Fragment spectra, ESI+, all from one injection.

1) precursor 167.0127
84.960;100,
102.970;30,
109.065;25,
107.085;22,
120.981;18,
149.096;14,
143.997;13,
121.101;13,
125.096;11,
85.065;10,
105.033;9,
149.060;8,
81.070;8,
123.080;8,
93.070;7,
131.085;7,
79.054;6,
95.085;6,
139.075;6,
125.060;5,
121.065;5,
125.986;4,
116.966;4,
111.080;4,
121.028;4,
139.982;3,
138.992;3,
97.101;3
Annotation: Likely inorganic or metal-containing ion. A better scan would help confirm this. (p = 0.78). Elutes at 79 s.

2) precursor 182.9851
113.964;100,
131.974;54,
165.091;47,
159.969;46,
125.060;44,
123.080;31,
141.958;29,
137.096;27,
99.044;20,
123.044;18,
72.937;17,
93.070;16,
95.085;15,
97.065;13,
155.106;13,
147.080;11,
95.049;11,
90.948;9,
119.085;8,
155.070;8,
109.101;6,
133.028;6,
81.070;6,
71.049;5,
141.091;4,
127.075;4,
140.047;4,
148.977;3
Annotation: Reads as iron adduct ion (FeC5H7N2O2+). (p = 0.93). Elutes at 76 s.

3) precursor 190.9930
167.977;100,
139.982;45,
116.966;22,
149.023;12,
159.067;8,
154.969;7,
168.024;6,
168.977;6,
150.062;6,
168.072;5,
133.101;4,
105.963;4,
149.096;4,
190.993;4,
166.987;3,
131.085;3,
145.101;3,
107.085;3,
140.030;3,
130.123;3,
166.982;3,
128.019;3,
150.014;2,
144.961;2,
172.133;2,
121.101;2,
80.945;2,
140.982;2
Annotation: Likely inorganic or metal-containing ion. (p = 0.80). Elutes at 79 s.

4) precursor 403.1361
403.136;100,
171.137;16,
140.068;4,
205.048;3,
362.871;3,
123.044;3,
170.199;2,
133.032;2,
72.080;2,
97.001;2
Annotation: Best ion formula, uncertain: C19H24NaO8+. A better scan would help confirm this. (p = 0.79). Elutes at 69 s.
Fragment ions: 123.044: C7H7O2+ | 171.137: C10H19O2+ | 205.048: C11H9O4+ | 403.136: C19H24NaO8+ precursor
Candidates for C19H24O8 [M+Na]+, with the chance of each: 8-Oxodiacetoxyscirpenol, CC(=O)OCC12CC(=O)C(C)=CC1OC1C(O)C(OC(C)=O)C2(C)C12CO2, p=0.08 | C=C(C)C(=O)OC1C2C(=C)C(=O)OC2C=C(C)C(=O)OC(C)(C(C)O)C1O, p=0.05 | COC(=O)C1C(=O)CC(C)(O)C(C(=O)OC)C1c1ccc(OC)c(OC)c1, p=0.04 | none of these, p=0.83

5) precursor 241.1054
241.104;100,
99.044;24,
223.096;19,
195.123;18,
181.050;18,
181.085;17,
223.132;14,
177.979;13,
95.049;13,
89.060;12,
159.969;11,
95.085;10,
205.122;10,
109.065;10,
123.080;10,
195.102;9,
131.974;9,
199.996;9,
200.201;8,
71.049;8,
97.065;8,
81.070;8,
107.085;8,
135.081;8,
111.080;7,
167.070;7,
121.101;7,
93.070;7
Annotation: Mass differences fit H2O to 223.096, C2H4O2 to 181.085. Low-mass fragments fit 135.081 C9H11O+, 123.080 C8H11O+, 121.101 C9H13+, 111.080 C7H11O+, 109.065 C7H9O+, 107.085 C8H11+, 99.044 C5H7O2+, 97.065 C6H9O+, 95.085 C7H11+, 95.049 C6H7O+, 93.070 C7H9+, 89.060 C4H9O2+, 81.070 C6H9+, 71.049 C4H7O+. Often a marker: 89.060 (polyethylene glycol unit); isomers are possible. No confident formula. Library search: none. Elutes at 71 s.

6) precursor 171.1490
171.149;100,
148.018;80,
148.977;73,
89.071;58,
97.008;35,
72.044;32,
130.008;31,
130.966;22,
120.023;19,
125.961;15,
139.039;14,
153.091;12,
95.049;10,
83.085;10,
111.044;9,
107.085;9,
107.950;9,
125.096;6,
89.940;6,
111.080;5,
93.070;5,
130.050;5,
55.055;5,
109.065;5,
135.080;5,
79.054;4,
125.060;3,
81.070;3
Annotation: Ion formula C9H19N2O+; adduct and structure open. A better scan would help confirm this. Some main peaks are unassigned, so the spectrum may be mixed. Elutes at 78 s.

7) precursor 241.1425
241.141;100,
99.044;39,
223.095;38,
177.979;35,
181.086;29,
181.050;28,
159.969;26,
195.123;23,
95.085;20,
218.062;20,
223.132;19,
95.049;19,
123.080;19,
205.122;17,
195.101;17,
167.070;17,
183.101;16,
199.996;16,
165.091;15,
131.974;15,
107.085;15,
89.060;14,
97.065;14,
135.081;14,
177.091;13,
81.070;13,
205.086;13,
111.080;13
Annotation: Mass differences fit H2O to 223.132, 2 H2O to 205.122, C2H6O to 195.101, C6H10O4 to 95.085. Low-mass fragments fit 135.081 C9H11O+, 123.080 C8H11O+, 111.080 C7H11O+, 107.085 C8H11+, 99.044 C5H7O2+, 97.065 C6H9O+, 95.085 C7H11+, 95.049 C6H7O+, 89.060 C4H9O2+, 81.070 C6H9+. Often a marker: 89.060 (polyethylene glycol unit); isomers are possible. No confident formula. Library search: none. Elutes at 79 s.

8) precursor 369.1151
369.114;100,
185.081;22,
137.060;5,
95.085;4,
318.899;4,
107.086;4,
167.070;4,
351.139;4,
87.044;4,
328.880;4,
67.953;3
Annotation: Likely formula C15H22O9 ([M+Na]+, ion C15H22NaO9+). (p = 0.73). Elutes at 74 s.
Fragment ions: 87.044: C4H7O2+ | 95.085: C7H11+ | 107.086: C8H11+ | 137.060: C8H9O2+ | 167.070: C9H11O3+ | 185.081: C9H13O4+ | 369.114: C15H22NaO9+ precursor
Candidates for C15H22O9 [M+Na]+, with the chance of each: aucubin, OCC1=CC(O)C2C=COC(OC3OC(CO)C(O)C(O)C3O)C12, p=0.30 | OCC1OC(OC2OC=CC3CC4OC4(CO)C32)C(O)C(O)C1O, p=0.04 | none of these, p=0.66

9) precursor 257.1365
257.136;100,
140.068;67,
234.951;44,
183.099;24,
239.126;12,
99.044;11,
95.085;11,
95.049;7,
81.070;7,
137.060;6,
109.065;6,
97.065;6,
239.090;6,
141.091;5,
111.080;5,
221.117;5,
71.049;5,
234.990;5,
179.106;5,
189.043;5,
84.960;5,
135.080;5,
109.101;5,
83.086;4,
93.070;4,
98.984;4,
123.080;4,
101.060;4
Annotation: Mass differences fit H2O to 239.126. Low-mass fragments fit 141.091 C8H13O2+, 137.060 C8H9O2+, 135.080 C9H11O+, 123.080 C8H11O+, 111.080 C7H11O+, 109.101 C8H13+, 109.065 C7H9O+, 101.060 C5H9O2+, 99.044 C5H7O2+, 97.065 C6H9O+, 95.085 C7H11+, 95.049 C6H7O+, 93.070 C7H9+, 83.086 C6H11+, 81.070 C6H9+, 71.049 C4H7O+. No confident formula. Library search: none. Elutes at 75 s.

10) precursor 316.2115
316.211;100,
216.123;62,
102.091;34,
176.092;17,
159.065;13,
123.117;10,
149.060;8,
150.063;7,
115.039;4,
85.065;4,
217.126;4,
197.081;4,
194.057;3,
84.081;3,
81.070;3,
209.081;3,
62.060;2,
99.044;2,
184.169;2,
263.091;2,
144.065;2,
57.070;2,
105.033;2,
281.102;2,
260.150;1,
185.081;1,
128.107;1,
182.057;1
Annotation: Tentatively COC(=O)CCC(=O)OCCN1C(C)(C)CC(O)CC1(C)C (C16H29NO5, [M+H]+). (p = 0.62). Elutes at 72 s.
Fragment ions: 81.070: C6H9+ | 84.081: C5H10N+ | 85.065: C5H9O+ | 102.091: C5H12NO+ | 115.039: C5H7O3+ | 123.117: C9H15+ | 149.060: C9H9O2+ | 159.065: C7H11O4+ | 176.092: C7H14NO4+ | 216.123: C10H18NO4+ | 316.211: C16H30NO5+ precursor
Candidates for C16H29NO5 [M+H]+, with the chance of each: COC(=O)CCC(=O)OCCN1C(C)(C)CC(O)CC1(C)C, p=0.62 | C=C(CC(=O)OC)OOCCN1C(C)(C)CC(O)CC1(C)C, p=0.06 | COC(=O)CCC(=O)OCCN1C(C)(C)CCC(O)C1(C)C, p=0.03 | none of these, p=0.29

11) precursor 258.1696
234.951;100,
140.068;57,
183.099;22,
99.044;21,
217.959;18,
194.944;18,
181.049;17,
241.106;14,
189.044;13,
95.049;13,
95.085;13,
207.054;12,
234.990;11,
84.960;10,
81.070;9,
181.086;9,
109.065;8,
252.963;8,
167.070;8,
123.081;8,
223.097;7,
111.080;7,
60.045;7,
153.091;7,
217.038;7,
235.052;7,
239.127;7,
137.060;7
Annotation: Best ion formula, uncertain: C13H24NO4+. Some main peaks are unassigned, so the spectrum may be mixed. Elutes at 79 s.

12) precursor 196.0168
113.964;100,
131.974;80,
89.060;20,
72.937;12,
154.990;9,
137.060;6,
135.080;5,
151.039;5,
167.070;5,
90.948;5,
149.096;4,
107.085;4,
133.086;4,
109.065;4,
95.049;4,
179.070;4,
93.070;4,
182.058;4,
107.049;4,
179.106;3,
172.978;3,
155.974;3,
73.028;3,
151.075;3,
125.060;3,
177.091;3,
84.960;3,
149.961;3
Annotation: Reads as iron adduct ion (FeC6H10N3O+). (p = 0.73). Elutes at 79 s.

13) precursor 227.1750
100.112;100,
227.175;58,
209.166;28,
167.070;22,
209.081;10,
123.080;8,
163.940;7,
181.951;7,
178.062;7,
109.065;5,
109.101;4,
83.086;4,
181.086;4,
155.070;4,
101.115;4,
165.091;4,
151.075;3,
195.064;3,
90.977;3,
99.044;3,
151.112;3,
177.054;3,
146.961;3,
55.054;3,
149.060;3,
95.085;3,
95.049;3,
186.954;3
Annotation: Best ion formula, uncertain: C12H23N2O2+. (p = 0.83). Elutes at 67 s.
Fragment ions: 83.086: C6H11+ | 100.112: C6H14N+ | 109.065: C7H9O+ | 109.101: C8H13+ | 123.080: C8H11O+ | 209.166: C12H21N2O+ (loss of H2O) | 227.175: C12H23N2O2+ precursor

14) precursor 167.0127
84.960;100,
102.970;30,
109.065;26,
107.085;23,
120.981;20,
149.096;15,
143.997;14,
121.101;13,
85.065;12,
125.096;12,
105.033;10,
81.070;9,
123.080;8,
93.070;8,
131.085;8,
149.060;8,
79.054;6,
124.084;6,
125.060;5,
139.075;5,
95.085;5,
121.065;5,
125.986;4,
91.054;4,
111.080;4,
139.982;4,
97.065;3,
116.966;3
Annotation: Likely inorganic or metal-containing ion. A better scan would help confirm this. (p = 0.78). Elutes at 68 s.

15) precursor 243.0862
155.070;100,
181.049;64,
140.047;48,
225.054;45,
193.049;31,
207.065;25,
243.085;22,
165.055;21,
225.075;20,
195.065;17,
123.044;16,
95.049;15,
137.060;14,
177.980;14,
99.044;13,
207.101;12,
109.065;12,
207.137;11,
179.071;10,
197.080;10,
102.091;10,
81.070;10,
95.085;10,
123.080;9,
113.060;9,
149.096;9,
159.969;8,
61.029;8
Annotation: Tentatively 2,3-dihydroxy-1-(4-hydroxy-3,5-dimethoxyphenyl)propan-1-one, COc1cc(C(=O)C(O)CO)cc(OC)c1O (C11H14O6, [M+H]+). (p = 0.54). Elutes at 68 s.
Fragment ions: 61.029: C2H5O2+ | 81.070: C6H9+ | 95.049: C6H7O+ | 95.085: C7H11+ | 99.044: C5H7O2+ | 109.065: C7H9O+ | 113.060: C6H9O2+ | 123.044: C7H7O2+ | 123.080: C8H11O+ | 137.060: C8H9O2+ | 140.047: C7H8O3+• | 155.070: C8H11O3+ (loss of C3H4O3) | 165.055: C9H9O3+ (loss of C2H6O3) | 179.071: C10H11O3+ (loss of CH2O2 + H2O) | 181.049: C9H9O4+ (loss of C2H6O2) | 193.049: C10H9O4+ (loss of CH6O2) | 195.065: C10H11O4+ (loss of CH4O2) | 197.080: C10H13O4+ (loss of CH2O2) | 207.065: C11H11O4+ (loss of 2 H2O) | 225.075: C11H13O5+ (loss of H2O) | 243.085: C11H15O6+ precursor
Candidates for C11H14O6 [M+H]+, with the chance of each: 2,3-dihydroxy-1-(4-hydroxy-3,5-dimethoxyphenyl)propan-1-one, COc1cc(C(=O)C(O)CO)cc(OC)c1O, p=0.54 | methyl 2-hydroxy-2-(4-hydroxy-3,5-dimethoxyphenyl)acetate, COC(=O)C(O)c1cc(OC)c(O)c(OC)c1, p=0.03 | none of these, p=0.43

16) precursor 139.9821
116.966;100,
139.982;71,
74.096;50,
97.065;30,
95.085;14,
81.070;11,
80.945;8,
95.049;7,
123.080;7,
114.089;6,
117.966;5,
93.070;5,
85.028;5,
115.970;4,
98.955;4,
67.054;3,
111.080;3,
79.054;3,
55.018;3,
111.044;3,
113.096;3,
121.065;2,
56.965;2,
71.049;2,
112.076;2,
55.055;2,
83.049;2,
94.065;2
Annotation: No confident formula. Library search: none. Elutes at 76 s.

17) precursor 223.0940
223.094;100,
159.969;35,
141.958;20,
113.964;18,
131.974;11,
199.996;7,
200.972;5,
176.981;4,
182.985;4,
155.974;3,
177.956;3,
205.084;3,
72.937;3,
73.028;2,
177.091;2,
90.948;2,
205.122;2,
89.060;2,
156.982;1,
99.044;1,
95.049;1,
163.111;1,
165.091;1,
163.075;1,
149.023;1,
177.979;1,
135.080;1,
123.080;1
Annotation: Best ion formula, uncertain: C10H16NaO4+. The call may need more than this one scan. Elutes at 77 s.

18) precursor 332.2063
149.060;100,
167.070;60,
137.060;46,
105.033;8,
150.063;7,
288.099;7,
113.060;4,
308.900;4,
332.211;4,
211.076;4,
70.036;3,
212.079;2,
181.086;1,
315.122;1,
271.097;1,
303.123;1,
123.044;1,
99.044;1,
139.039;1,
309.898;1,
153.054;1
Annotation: Likely formula C16H26O6 ([M+NH4]+, ion C16H30NO6+). A better scan would help confirm this. (p = 0.72). Elutes at 76 s.
Fragment ions: 105.033: C7H5O+ | 137.060: C8H9O2+ | 149.060: C9H9O2+ | 167.070: C9H11O3+

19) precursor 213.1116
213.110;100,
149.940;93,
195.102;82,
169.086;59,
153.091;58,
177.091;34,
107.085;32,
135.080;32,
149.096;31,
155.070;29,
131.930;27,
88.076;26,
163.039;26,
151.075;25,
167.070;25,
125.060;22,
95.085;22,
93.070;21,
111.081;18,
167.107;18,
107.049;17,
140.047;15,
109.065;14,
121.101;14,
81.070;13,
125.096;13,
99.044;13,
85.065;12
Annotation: Mass differences fit H2O to 195.102, 2 H2O to 177.091, C2H4O2 to 153.091, CH2O2 + H2O to 149.096. Low-mass fragments fit 167.107 C10H15O2+, 167.070 C9H11O3+, 155.070 C8H11O3+, 151.075 C9H11O2+, 149.096 C10H13O+, 135.080 C9H11O+, 125.096 C8H13O+, 125.060 C7H9O2+, 121.101 C9H13+, 111.081 C7H11O+, 109.065 C7H9O+, 107.085 C8H11+, 107.049 C7H7O+, 99.044 C5H7O2+, 95.085 C7H11+, 93.070 C7H9+, 88.076 C4H10NO+, 85.065 C5H9O+, 81.070 C6H9+. No confident formula. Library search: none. Elutes at 67 s.

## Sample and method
Source given for the study: built environment
MS platform: Q Exactive
Extract: 50% ethanol
Method: C18 positive ESI Q Exactive Plus
Title: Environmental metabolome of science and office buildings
Keywords: built environment
Repository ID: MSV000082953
